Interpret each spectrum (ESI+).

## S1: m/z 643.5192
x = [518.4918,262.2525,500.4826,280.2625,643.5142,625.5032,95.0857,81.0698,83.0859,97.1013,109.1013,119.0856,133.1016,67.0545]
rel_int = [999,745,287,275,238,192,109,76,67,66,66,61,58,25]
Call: C36H72N2O5P+; most likely C36H71N2O5P as [M+H]+. No structure assigned. Confidence 0.73. It comes off at 1095 s.
Structure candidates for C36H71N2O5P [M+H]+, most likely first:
0.57 CCCCCCCCCC=CCCC=CC(O)C(COP(=O)(O)CCN)NC(=O)CCCCCCCCCCCCCCC
0.43 something else
Peak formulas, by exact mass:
643.5142 precursor
625.5032 C36H70N2O4P+ loss of H2O
518.4918 C34H64NO2+
500.4826 C34H62NO+
280.2625 C18H34NO+
262.2525 C18H32N+
133.1016 C10H13+
119.0856 C9H11+
109.1013 C8H13+
97.1013 C7H13+
95.0857 C7H11+
83.0859 C6H11+
81.0698 C6H9+

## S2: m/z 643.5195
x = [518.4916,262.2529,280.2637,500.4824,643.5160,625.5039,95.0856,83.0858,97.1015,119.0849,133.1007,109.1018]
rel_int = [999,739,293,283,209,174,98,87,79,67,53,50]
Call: C36H72N2O5P+; most likely C36H71N2O5P as [M+H]+. No structure assigned. Confidence 0.73. It comes off at 1093 s.
Structure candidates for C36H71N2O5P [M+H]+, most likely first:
0.57 CCCCCCCCCC=CCCC=CC(O)C(COP(=O)(O)CCN)NC(=O)CCCCCCCCCCCCCCC
0.43 something else
Peak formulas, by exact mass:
643.5160 precursor
625.5039 C36H70N2O4P+ loss of H2O
518.4916 C34H64NO2+
500.4824 C34H62NO+
280.2637 C18H34NO+
262.2529 C18H32N+
133.1007 C10H13+
119.0849 C9H11+
109.1018 C8H13+
97.1015 C7H13+
95.0856 C7H11+
83.0858 C6H11+

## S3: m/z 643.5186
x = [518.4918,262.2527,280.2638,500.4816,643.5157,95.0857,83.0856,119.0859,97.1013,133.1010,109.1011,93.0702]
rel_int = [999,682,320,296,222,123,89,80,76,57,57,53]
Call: C36H72N2O5P+; most likely C36H71N2O5P as [M+H]+. No structure assigned. Confidence 0.73. It comes off at 1080 s.
Structure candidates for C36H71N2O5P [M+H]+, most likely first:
0.57 CCCCCCCCCC=CCCC=CC(O)C(COP(=O)(O)CCN)NC(=O)CCCCCCCCCCCCCCC
0.43 something else
Peak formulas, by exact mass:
643.5157 precursor
518.4918 C34H64NO2+
500.4816 C34H62NO+
280.2638 C18H34NO+
262.2527 C18H32N+
133.1010 C10H13+
119.0859 C9H11+
109.1011 C8H13+
97.1013 C7H13+
95.0857 C7H11+
93.0702 C7H9+
83.0856 C6H11+

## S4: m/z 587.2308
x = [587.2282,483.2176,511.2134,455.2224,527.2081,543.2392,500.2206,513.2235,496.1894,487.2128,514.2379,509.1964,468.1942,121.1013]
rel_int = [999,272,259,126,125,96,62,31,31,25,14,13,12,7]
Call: Ion formula probably C35H31N4O5+. This scan alone may not settle the call. Confidence 0.72. It comes off at 1028 s.
Structure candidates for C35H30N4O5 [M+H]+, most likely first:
0.27 C=CC1=C(C)c2cc3[nH]c(c(C=CC(=O)O)c3C)c3c4nc(cc5[nH]c(cc1n2)c(C)c5C=C)C(C)=C4C(=O)C3C(=O)OC
0.73 something else
Peak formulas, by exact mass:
587.2282 precursor
543.2392 C34H31N4O3+ loss of CO2
527.2081 C33H27N4O3+ loss of C2H4O2
511.2134 C33H27N4O2+ loss of C2H4O3
509.1964 C33H25N4O2+ loss of C2H6O3
487.2128 C31H27N4O2+

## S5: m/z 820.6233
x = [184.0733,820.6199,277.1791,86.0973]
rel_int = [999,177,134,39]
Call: C48H87NO7P+; most likely C48H86NO7P as [M+H]+. No structure assigned. Class: Glycerophospholipids. Confidence 0.90. It comes off at 990 s.
Peak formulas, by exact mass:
820.6199 precursor
277.1791 C17H25O3+

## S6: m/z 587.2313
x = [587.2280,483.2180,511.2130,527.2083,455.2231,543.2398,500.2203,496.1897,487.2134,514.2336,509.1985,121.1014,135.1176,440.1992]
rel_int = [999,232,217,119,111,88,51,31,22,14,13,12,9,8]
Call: Ion formula probably C35H31N4O5+. This scan alone may not settle the call. Confidence 0.71. It comes off at 1025 s.
Structure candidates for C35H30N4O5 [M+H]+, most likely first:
0.27 C=CC1=C(C)c2cc3[nH]c(c(C=CC(=O)O)c3C)c3c4nc(cc5[nH]c(cc1n2)c(C)c5C=C)C(C)=C4C(=O)C3C(=O)OC
0.73 something else
Peak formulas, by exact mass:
587.2280 precursor
543.2398 C34H31N4O3+ loss of CO2
527.2083 C33H27N4O3+ loss of C2H4O2
511.2130 C33H27N4O2+ loss of C2H4O3
509.1985 C33H25N4O2+ loss of C2H6O3
487.2134 C31H27N4O2+
121.1014 C9H13+

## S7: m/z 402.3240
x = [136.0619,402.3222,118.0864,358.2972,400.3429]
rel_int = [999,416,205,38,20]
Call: Ion formula probably C23H40N5O+. This scan alone may not settle the call. Confidence 0.86. It comes off at 929 s.
Peak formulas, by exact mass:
402.3222 precursor
136.0619 C5H6N5+

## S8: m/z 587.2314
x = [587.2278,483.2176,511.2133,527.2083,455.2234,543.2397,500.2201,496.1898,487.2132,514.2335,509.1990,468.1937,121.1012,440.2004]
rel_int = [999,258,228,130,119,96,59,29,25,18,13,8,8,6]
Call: Ion formula probably C35H31N4O5+. This scan alone may not settle the call. Confidence 0.72. It comes off at 1027 s.
Structure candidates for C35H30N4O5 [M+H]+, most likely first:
0.27 C=CC1=C(C)c2cc3[nH]c(c(C=CC(=O)O)c3C)c3c4nc(cc5[nH]c(cc1n2)c(C)c5C=C)C(C)=C4C(=O)C3C(=O)OC
0.73 something else
Peak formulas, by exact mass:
587.2278 precursor
543.2397 C34H31N4O3+ loss of CO2
527.2083 C33H27N4O3+ loss of C2H4O2
511.2133 C33H27N4O2+ loss of C2H4O3
509.1990 C33H25N4O2+ loss of C2H6O3
487.2132 C31H27N4O2+

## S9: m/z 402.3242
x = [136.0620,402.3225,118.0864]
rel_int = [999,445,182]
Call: C23H40N5O+; most likely C23H39N5O as [M+H]+. No structure assigned. Confidence 0.82. It comes off at 931 s.
Structure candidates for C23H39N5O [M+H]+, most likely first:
0.21 CCCCCCCCCCCCCCCCCC(=O)Nc1ncnc2nc[nH]c12 (in silico)
0.79 something else
Peak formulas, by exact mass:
402.3225 precursor
136.0620 C5H6N5+

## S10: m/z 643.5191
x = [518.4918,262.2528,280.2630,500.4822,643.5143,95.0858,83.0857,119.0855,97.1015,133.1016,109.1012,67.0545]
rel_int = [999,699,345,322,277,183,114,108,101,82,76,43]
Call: C36H72N2O5P+; most likely C36H71N2O5P as [M+H]+. No structure assigned. Confidence 0.73. It comes off at 1078 s.
Structure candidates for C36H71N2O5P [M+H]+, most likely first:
0.57 CCCCCCCCCC=CCCC=CC(O)C(COP(=O)(O)CCN)NC(=O)CCCCCCCCCCCCCCC
0.43 something else
Peak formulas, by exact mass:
643.5143 precursor
518.4918 C34H64NO2+
500.4822 C34H62NO+
280.2630 C18H34NO+
262.2528 C18H32N+
133.1016 C10H13+
119.0855 C9H11+
109.1012 C8H13+
97.1015 C7H13+
95.0858 C7H11+
83.0857 C6H11+
67.0545 C5H7+

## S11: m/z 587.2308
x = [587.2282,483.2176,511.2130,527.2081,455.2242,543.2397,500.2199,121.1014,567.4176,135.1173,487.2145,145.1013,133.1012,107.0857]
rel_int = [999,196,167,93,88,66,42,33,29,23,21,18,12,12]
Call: Ion formula probably C25H40NaO14+. This scan alone may not settle the call. Confidence 0.66. It comes off at 1012 s.
Peak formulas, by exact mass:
587.2282 precursor
543.2397 C24H40NaO12+ loss of CO2
527.2081 C23H36NaO12+ loss of C2H4O2
483.2176 C22H36NaO10+
145.1013 C11H13+
135.1173 C10H15+
133.1012 C10H13+
121.1014 C9H13+
107.0857 C8H11+

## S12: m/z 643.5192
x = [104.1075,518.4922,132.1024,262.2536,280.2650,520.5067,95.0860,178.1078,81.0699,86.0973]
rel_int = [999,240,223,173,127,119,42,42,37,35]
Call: Ion formula probably C36H72N2O5P+. This scan alone may not settle the call. Confidence 0.66. It comes off at 988 s.
Structure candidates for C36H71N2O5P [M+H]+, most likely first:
0.39 CCCCCCCCCC=CCCC=CC(O)C(COP(=O)(O)CCN)NC(=O)CCCCCCCCCCCCCCC
0.61 something else
Peak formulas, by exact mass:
520.5067 C34H66NO2+
518.4922 C34H64NO2+
280.2650 C18H34NO+
262.2536 C18H32N+
132.1024 C6H14NO2+
104.1075 C5H14NO+
95.0860 C7H11+

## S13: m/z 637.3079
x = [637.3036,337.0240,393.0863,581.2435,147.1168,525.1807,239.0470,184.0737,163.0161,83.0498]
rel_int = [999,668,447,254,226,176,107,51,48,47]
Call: Tentatively CC(C)(C)c1ccc(OP2(=O)OCC3(CO2)COP(=O)(Oc2ccc(C(C)(C)C)cc2C(C)(C)C)OC3)c(C(C)(C)C)c1 (C33H50O8P2, [M+H]+). Confidence 0.63. It comes off at 995 s.
Structure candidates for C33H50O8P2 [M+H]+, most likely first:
0.63 CC(C)(C)c1ccc(OP2(=O)OCC3(CO2)COP(=O)(Oc2ccc(C(C)(C)C)cc2C(C)(C)C)OC3)c(C(C)(C)C)c1
0.37 something else
Peak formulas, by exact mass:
637.3036 precursor
581.2435 C29H43O8P2+ loss of C4H8
525.1807 C25H35O8P2+
393.0863 C15H23O8P2+
163.0161 C5H8O4P+
147.1168 C11H15+
83.0498 C5H7O+

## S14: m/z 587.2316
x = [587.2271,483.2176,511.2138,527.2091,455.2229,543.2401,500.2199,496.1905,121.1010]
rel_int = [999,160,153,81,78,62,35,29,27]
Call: Ion formula probably C25H40NaO14+. This scan alone may not settle the call. Confidence 0.67. It comes off at 1007 s.
Peak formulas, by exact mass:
587.2271 precursor
543.2401 C24H40NaO12+ loss of CO2
527.2091 C23H36NaO12+ loss of C2H4O2
483.2176 C22H36NaO10+
455.2229 C21H36NaO9+
121.1010 C9H13+

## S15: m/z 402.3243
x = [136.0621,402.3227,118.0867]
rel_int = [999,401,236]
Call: C23H40N5O+; most likely C23H39N5O as [M+H]+. No structure assigned. Confidence 0.82. It comes off at 928 s.
Structure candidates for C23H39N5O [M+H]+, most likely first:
0.21 CCCCCCCCCCCCCCCCCC(=O)Nc1ncnc2nc[nH]c12 (in silico)
0.79 something else
Peak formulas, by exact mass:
402.3227 precursor
136.0621 C5H6N5+

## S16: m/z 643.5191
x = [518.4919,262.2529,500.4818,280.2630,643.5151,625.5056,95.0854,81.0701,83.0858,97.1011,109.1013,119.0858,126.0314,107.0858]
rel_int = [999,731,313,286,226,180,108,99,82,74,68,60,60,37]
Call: C36H72N2O5P+; most likely C36H71N2O5P as [M+H]+. No structure assigned. Confidence 0.73. It comes off at 1108 s.
Structure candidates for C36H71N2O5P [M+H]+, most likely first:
0.57 CCCCCCCCCC=CCCC=CC(O)C(COP(=O)(O)CCN)NC(=O)CCCCCCCCCCCCCCC
0.43 something else
Peak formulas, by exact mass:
643.5151 precursor
625.5056 C36H70N2O4P+ loss of H2O
518.4919 C34H64NO2+
500.4818 C34H62NO+
280.2630 C18H34NO+
262.2529 C18H32N+
126.0314 C2H9NO3P+
119.0858 C9H11+
109.1013 C8H13+
97.1011 C7H13+
95.0854 C7H11+
83.0858 C6H11+
81.0701 C6H9+

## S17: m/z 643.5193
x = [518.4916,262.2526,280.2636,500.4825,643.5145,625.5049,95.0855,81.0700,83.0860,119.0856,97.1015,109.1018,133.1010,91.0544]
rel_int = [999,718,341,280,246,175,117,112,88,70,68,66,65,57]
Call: C36H72N2O5P+; most likely C36H71N2O5P as [M+H]+. No structure assigned. Confidence 0.73. It comes off at 1110 s.
Structure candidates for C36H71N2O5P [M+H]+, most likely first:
0.57 CCCCCCCCCC=CCCC=CC(O)C(COP(=O)(O)CCN)NC(=O)CCCCCCCCCCCCCCC
0.43 something else
Peak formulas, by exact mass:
643.5145 precursor
625.5049 C36H70N2O4P+ loss of H2O
518.4916 C34H64NO2+
500.4825 C34H62NO+
280.2636 C18H34NO+
262.2526 C18H32N+
133.1010 C10H13+
119.0856 C9H11+
109.1018 C8H13+
97.1015 C7H13+
95.0855 C7H11+
91.0544 C7H7+
83.0860 C6H11+
81.0700 C6H9+

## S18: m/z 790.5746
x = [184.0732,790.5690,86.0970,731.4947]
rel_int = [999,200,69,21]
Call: Ion formula probably C46H81NO7P+. Class: Glycerophospholipids. Confidence 0.78. It comes off at 951 s.
Peak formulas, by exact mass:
790.5690 precursor
86.0970 C5H12N+

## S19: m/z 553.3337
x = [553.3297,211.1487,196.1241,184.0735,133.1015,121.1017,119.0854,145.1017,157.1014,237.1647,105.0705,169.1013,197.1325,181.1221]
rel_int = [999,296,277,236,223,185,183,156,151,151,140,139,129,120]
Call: Fragments with one fitting formula: 157.1014 C12H13+, 145.1017 C11H13+, 133.1015 C10H13+, 121.1017 C9H13+, 105.0705 C8H9+. Ranked ion formulas (unconfirmed): C37H45O4+ 0.09. It comes off at 962 s.

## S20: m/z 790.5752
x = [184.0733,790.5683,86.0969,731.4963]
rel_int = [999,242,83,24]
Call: Ion formula probably C46H81NO7P+. Class: Glycerophospholipids. Confidence 0.90. It comes off at 955 s.
Peak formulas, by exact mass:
790.5683 precursor
86.0969 C5H12N+

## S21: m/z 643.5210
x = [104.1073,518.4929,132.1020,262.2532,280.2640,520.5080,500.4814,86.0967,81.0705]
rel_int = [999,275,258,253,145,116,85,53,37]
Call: Ion formula probably C36H72N2O5P+. This scan alone may not settle the call. Confidence 0.69. It comes off at 989 s.
Structure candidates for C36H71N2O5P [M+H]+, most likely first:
0.27 CCCCCCCCCC=CCCC=CC(O)C(COP(=O)(O)CCN)NC(=O)CCCCCCCCCCCCCCC
0.73 something else
Peak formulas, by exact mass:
520.5080 C34H66NO2+
518.4929 C34H64NO2+
500.4814 C34H62NO+
280.2640 C18H34NO+
262.2532 C18H32N+
132.1020 C6H14NO2+
104.1073 C5H14NO+
86.0967 C5H12N+

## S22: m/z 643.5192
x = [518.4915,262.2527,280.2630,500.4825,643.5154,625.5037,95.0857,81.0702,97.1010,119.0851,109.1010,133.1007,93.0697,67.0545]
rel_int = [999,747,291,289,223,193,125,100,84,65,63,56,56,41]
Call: C36H72N2O5P+; most likely C36H71N2O5P as [M+H]+. No structure assigned. Confidence 0.73. It comes off at 1094 s.
Structure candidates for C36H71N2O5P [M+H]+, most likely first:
0.57 CCCCCCCCCC=CCCC=CC(O)C(COP(=O)(O)CCN)NC(=O)CCCCCCCCCCCCCCC
0.43 something else
Peak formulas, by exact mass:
643.5154 precursor
625.5037 C36H70N2O4P+ loss of H2O
518.4915 C34H64NO2+
500.4825 C34H62NO+
280.2630 C18H34NO+
262.2527 C18H32N+
133.1007 C10H13+
119.0851 C9H11+
109.1010 C8H13+
97.1010 C7H13+
95.0857 C7H11+
93.0697 C7H9+
81.0702 C6H9+
67.0545 C5H7+

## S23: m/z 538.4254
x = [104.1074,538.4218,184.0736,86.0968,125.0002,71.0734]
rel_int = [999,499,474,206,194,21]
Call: C28H61NO6P+; most likely C28H60NO6P as [M+H]+. No structure assigned. Class: Glycerophospholipids. Confidence 0.88. It comes off at 976 s.
Peak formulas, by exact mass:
538.4218 precursor
125.0002 C2H6O4P+
104.1074 C5H14NO+
86.0968 C5H12N+

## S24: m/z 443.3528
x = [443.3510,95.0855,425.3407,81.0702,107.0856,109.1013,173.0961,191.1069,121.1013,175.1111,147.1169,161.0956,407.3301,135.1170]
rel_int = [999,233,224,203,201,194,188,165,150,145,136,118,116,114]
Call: C29H47O3+; most likely C29H46O3 as [M+H]+. No structure assigned. Confidence 0.80. It comes off at 1077 s.
Structure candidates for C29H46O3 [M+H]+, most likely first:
0.07 CC(CCC(C)C1CCC2C3=CC(=O)C4(O)CC(O)CCC4(C)C3CCC21C)C1CC1C
0.05 CC(CCC(C)C1CCC2C1(C)CCC1C23C=CC2(CC(O)CCC12C)OO3)C1CC1C
0.88 something else
Peak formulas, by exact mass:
443.3510 precursor
425.3407 C29H45O2+ loss of H2O
407.3301 C29H43O+ loss of 2 H2O
191.1069 C12H15O2+
175.1111 C12H15O+
173.0961 C12H13O+
161.0956 C11H13O+
147.1169 C11H15+
135.1170 C10H15+
121.1013 C9H13+
109.1013 C8H13+
107.0856 C8H11+
95.0855 C7H11+
81.0702 C6H9+

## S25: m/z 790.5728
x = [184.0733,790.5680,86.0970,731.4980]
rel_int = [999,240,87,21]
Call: Ion formula probably C46H81NO7P+. Class: Glycerophospholipids. Confidence 0.78. It comes off at 952 s.
Peak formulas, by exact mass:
790.5680 precursor
86.0970 C5H12N+

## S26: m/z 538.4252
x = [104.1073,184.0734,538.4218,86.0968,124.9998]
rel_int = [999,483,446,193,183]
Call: C28H61NO6P+; most likely C28H60NO6P as [M+H]+. No structure assigned. Class: Glycerophospholipids. Confidence 0.88. It comes off at 975 s.
Peak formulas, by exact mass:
538.4218 precursor
124.9998 C2H6O4P+
104.1073 C5H14NO+
86.0968 C5H12N+

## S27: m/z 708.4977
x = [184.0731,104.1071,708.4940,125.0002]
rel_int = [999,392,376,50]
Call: A weak lead: LPC 32:6, C40H70NO7P, [M+H]+. Confidence 0.67. It comes off at 1082 s.
Peak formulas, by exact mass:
708.4940 precursor
125.0002 C2H6O4P+
104.1071 C5H14NO+

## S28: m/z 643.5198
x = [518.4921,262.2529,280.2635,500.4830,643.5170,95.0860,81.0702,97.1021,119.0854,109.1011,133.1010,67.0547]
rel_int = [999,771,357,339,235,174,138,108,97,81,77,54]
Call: C36H72N2O5P+; most likely C36H71N2O5P as [M+H]+. No structure assigned. Confidence 0.73. It comes off at 1079 s.
Structure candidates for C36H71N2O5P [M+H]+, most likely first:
0.57 CCCCCCCCCC=CCCC=CC(O)C(COP(=O)(O)CCN)NC(=O)CCCCCCCCCCCCCCC
0.43 something else
Peak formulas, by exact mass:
643.5170 precursor
518.4921 C34H64NO2+
500.4830 C34H62NO+
280.2635 C18H34NO+
262.2529 C18H32N+
133.1010 C10H13+
119.0854 C9H11+
109.1011 C8H13+
97.1021 C7H13+
95.0860 C7H11+
81.0702 C6H9+
67.0547 C5H7+

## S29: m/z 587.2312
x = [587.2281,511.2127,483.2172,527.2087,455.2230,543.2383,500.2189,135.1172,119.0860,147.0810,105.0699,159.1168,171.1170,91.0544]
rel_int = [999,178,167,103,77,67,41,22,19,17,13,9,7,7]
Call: Ion formula probably C25H40NaO14+. This scan alone may not settle the call. Confidence 0.69. It comes off at 1010 s.
Peak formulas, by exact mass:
587.2281 precursor
543.2383 C24H40NaO12+ loss of CO2
527.2087 C23H36NaO12+ loss of C2H4O2
511.2127 C23H36NaO11+ loss of C2H4O3
483.2172 C22H36NaO10+
455.2230 C21H36NaO9+
159.1168 C12H15+
147.0810 C10H11O+
135.1172 C10H15+
119.0860 C9H11+
105.0699 C8H9+

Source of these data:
Organism: Orbicella faveolata
Acquired on: impact II
Preparation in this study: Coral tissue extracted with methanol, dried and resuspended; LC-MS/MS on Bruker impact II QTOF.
Setting: Sand
Time: Summer
Health: healthy (SCTLD absent)
Material: coral tissue extract
Study: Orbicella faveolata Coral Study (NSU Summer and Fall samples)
